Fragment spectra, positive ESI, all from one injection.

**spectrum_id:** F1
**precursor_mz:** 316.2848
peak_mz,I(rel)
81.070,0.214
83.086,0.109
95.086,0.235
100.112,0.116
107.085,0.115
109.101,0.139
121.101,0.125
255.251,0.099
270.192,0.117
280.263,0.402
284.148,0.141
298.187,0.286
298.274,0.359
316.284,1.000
Best ion formula, uncertain: C18H38NO3+. Estimated probability 0.89. RT 568 s.
Peak formulas, by exact mass: 81.070 = C6H9+ | 83.086 = C6H11+ | 95.086 = C7H11+ | 100.112 = C6H14N+ | 107.085 = C8H11+ | 109.101 = C8H13+ | 280.263 = C18H34NO+ (2 H2O lost) | 298.274 = C18H36NO2+ (H2O lost) | 316.284 = precursor

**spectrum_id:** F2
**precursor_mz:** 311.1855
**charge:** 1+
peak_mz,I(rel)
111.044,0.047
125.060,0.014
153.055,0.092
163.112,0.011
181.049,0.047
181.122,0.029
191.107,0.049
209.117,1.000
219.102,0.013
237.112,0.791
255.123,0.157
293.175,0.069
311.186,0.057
Likely formula C17H26O5 ([M+H]+, ion C17H27O5+). Estimated probability 0.83. RT 556 s.
Peak formulas, by exact mass: 111.044 = C6H7O2+ | 153.055 = C8H9O3+ | 181.049 = C9H9O4+ | 191.107 = C12H15O2+ | 209.117 = C12H17O3+ | 237.112 = C13H17O4+ (C4H10O lost) | 255.123 = C13H19O5+ (C4H8 lost) | 293.175 = C17H25O4+ (H2O lost) | 311.186 = precursor

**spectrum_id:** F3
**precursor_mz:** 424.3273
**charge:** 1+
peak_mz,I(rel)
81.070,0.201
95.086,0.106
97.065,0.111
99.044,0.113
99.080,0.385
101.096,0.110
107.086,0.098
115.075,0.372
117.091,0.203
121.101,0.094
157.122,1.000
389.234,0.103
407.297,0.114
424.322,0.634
Tentative formulas, best first: C21H46NO7+ (score 0.84, explains 88%). Top candidate: [M+NH4]+ of C21H42O7. Under C21H46NO7+: main product ions: 157.122 C9H17O2+, 117.091 C6H13O2+, 115.075 C6H11O2+, 107.086 C8H11+, 101.096 C6H13O+, 99.080 C6H11O+, 99.044 C5H7O2+, 97.065 C6H9O+, 95.086 C7H11+, 81.070 C6H9+. RT 549 s.

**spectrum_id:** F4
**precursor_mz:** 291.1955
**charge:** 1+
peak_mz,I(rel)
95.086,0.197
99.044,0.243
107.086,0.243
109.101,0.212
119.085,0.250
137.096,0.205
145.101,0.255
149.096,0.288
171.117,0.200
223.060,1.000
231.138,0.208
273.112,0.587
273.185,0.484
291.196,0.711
The ion is C18H27O3+. Estimated probability 1.00. RT 552 s.
Peak formulas, by exact mass: 95.086 = C7H11+ | 99.044 = C5H7O2+ | 107.086 = C8H11+ | 109.101 = C8H13+ | 119.085 = C9H11+ | 137.096 = C9H13O+ | 145.101 = C11H13+ | 149.096 = C10H13O+ | 171.117 = C13H15+ | 231.138 = C15H19O2+ (C3H8O lost) | 273.185 = C18H25O2+ (H2O lost) | 291.196 = precursor

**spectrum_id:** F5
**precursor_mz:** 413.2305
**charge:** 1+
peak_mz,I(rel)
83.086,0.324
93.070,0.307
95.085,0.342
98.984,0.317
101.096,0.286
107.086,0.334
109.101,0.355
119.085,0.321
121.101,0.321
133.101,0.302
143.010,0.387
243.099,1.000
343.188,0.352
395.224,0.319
Tentative formulas, best first: C18H38O8P+ (score 0.11, explains 95%); C23H34NaO5+ (score 0.08, explains 95%). Small ions: 133.101 C10H13+, 119.085 C9H11+, 109.101 C8H13+, 107.086 C8H11+, 101.096 C6H13O+, 95.085 C7H11+, 93.070 C7H9+, 83.086 C6H11+. RT 566 s.

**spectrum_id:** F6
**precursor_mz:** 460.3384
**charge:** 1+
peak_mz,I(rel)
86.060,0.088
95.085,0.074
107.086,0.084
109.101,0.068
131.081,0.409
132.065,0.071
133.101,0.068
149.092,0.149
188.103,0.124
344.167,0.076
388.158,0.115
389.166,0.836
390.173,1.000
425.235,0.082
Small ions: 149.092 C5H13N2O3+, 133.101 C10H13+, 132.065 C5H10NO3+, 131.081 C5H11N2O2+, 109.101 C8H13+, 107.086 C8H11+, 95.085 C7H11+, 86.060 C4H8NO+. RT 558 s.

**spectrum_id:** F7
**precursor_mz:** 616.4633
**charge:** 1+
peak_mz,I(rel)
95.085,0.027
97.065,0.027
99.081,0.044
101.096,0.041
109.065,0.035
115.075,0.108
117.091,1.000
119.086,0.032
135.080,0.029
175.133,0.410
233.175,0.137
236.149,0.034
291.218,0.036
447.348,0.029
Likely PPG (10), CC(O)COC(C)COC(C)COC(C)COC(C)COC(C)COC(C)COC(C)COC(C)COC(C)CO or a close isomer (C30H62O11, [M+NH4]+). Class: Organooxygen compounds. Estimated probability 0.87. RT 541 s.
Peak formulas, by exact mass: 99.081 = C6H11O+ | 101.096 = C6H13O+ | 115.075 = C6H11O2+ | 117.091 = C6H13O2+ | 175.133 = C9H19O3+ | 233.175 = C12H25O4+
Candidates for C30H62O11 [M+NH4]+, with the chance of each: 22% PPG (10), CC(O)COC(C)COC(C)COC(C)COC(C)COC(C)COC(C)COC(C)COC(C)COC(C)CO | 78% not listed

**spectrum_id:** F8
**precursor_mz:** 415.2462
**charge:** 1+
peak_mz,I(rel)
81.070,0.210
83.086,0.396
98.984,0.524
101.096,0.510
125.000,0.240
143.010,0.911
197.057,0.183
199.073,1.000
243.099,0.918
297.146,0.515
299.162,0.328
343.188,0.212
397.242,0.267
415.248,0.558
Small ions: 101.096 C6H13O+, 83.086 C6H11+, 81.070 C6H9+. RT 545 s.

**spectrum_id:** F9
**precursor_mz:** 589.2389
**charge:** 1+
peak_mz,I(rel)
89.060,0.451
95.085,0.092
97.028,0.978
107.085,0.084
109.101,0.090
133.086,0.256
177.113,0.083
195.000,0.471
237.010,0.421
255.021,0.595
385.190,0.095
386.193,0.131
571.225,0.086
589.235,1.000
Small ions: 133.086 C6H13O3+, 109.101 C8H13+, 107.085 C8H11+, 97.028 C5H5O2+, 95.085 C7H11+, 89.060 C4H9O2+. Commonly read as 133.086 (polyethylene glycol unit), 89.060 (polyethylene glycol unit), though other structures fit. RT 564 s.

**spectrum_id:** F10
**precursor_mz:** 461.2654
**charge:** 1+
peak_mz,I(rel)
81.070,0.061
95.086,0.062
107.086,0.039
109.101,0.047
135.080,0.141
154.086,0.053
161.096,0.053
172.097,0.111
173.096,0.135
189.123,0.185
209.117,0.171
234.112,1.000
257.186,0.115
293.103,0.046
Likely formula C25H33NO6 ([M+NH4]+, ion C25H37N2O6+). Estimated probability 0.87. RT 570 s.
Peak formulas, by exact mass: 81.070 = C6H9+ | 95.086 = C7H11+ | 109.101 = C8H13+ | 135.080 = C9H11O+ | 154.086 = C8H12NO2+ | 161.096 = C11H13O+ | 172.097 = C8H14NO3+ | 173.096 = C12H13O+ | 189.123 = C8H17N2O3+ | 209.117 = C12H17O3+ | 234.112 = C13H16NO3+ | 257.186 = C13H25N2O3+ | 293.103 = C15H17O6+
Candidates for C25H33NO6 [M+NH4]+, with the chance of each: 20% CC(C)OCC(O)COc1ccc(C(C)(C)c2ccc(OCC3CNC(=O)O3)cc2)cc1 (in silico) | 80% not listed

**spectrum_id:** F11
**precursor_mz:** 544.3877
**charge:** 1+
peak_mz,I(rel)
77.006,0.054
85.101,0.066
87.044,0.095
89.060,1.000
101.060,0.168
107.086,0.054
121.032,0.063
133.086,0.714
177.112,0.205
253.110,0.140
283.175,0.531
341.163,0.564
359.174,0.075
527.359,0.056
Small ions: 133.086 C6H13O3+, 107.086 C8H11+, 101.060 C5H9O2+, 89.060 C4H9O2+, 87.044 C4H7O2+, 85.101 C6H13+. Commonly read as 133.086 (polyethylene glycol unit), 89.060 (polyethylene glycol unit), though other structures fit. RT 562 s.

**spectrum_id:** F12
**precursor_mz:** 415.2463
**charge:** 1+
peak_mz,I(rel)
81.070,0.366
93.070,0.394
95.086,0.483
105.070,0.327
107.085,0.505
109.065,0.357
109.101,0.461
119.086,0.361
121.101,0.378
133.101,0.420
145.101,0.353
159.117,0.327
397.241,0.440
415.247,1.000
Likely bis(2-butoxyethyl) 2-(3-hydroxybutoxy)ethyl phosphate, CCCCOCCOP(=O)(OCCOCCCC)OCCOCCC(C)O or a close isomer (C18H39O8P, [M+H]+). A better scan would help confirm this. Estimated probability 0.72. RT 569 s.
Peak formulas, by exact mass: 81.070 = C6H9+ | 93.070 = C7H9+ | 95.086 = C7H11+ | 105.070 = C8H9+ | 107.085 = C8H11+ | 109.065 = C7H9O+ | 109.101 = C8H13+ | 119.086 = C9H11+ | 133.101 = C10H13+ | 145.101 = C11H13+ | 159.117 = C12H15+ | 415.247 = precursor

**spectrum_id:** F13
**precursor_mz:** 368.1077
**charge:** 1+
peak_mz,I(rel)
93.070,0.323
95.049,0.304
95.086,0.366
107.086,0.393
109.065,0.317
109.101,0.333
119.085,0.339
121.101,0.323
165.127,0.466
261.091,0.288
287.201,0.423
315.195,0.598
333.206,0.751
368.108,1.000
Likely formula C16H18FN3O4S ([M+H]+, ion C16H19FN3O4S+). A better scan would help confirm this. Estimated probability 0.73. RT 543 s.
Peak formulas, by exact mass: 93.070 = C7H9+ | 95.049 = C6H7O+ | 95.086 = C7H11+ | 107.086 = C8H11+ | 109.065 = C7H9O+ | 109.101 = C8H13+ | 119.085 = C9H11+ | 165.127 = C11H17O+ | 368.108 = precursor
Candidates for C16H18FN3O4S [M+H]+, with the chance of each: 20% CC(C)c1nc(N(C)S(C)(=O)=O)nc(-c2ccc(F)cc2)c1C(=O)O | 80% not listed

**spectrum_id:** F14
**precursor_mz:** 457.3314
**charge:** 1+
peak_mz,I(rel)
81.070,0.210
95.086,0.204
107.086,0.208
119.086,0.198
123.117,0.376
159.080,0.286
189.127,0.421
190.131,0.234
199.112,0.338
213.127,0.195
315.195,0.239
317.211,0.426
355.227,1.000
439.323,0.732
Likely formula C29H44O4 ([M+H]+, ion C29H45O4+). Estimated probability 0.74. RT 565 s.
Peak formulas, by exact mass: 81.070 = C6H9+ | 95.086 = C7H11+ | 107.086 = C8H11+ | 119.086 = C9H11+ | 123.117 = C9H15+ | 159.080 = C11H11O+ | 189.127 = C13H17O+ | 199.112 = C14H15O+ | 213.127 = C15H17O+ | 315.195 = C20H27O3+ | 317.211 = C20H29O3+ | 355.227 = C23H31O3+
Candidates for C29H44O4 [M+H]+, with the chance of each: 16% Callystatin A, CCC(C=CC1CC=CC(=O)O1)=CC(C)CC=CC(C)=CC(C)C(=O)C(C)C(O)C(C)CC | 3% CC(C)=CCCC1=C2C(CC3(C)C2CC(O)C2C4(C)CCC(O)C(C)C4CCC23C)OC1=O | 81% not listed

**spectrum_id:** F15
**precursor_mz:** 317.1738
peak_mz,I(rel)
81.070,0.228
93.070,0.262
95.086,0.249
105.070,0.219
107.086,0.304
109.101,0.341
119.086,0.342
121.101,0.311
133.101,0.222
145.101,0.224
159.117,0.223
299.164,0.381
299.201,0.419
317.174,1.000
The ion is C19H25O4+. Estimated probability 1.00. RT 554 s.
Peak formulas, by exact mass: 81.070 = C6H9+ | 93.070 = C7H9+ | 95.086 = C7H11+ | 105.070 = C8H9+ | 107.086 = C8H11+ | 109.101 = C8H13+ | 119.086 = C9H11+ | 133.101 = C10H13+ | 145.101 = C11H13+ | 159.117 = C12H15+ | 299.164 = C19H23O3+ (H2O lost) | 317.174 = precursor

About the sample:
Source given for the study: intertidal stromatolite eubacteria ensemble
Acquired on: Q Exactive
Run details: extract: methanol (100%); setting: stromatolite barrage pool; site: S3; method: C18 reverse phase, positive ESI, Q Exactive; material: pool water (dissolved organic matter)
Project: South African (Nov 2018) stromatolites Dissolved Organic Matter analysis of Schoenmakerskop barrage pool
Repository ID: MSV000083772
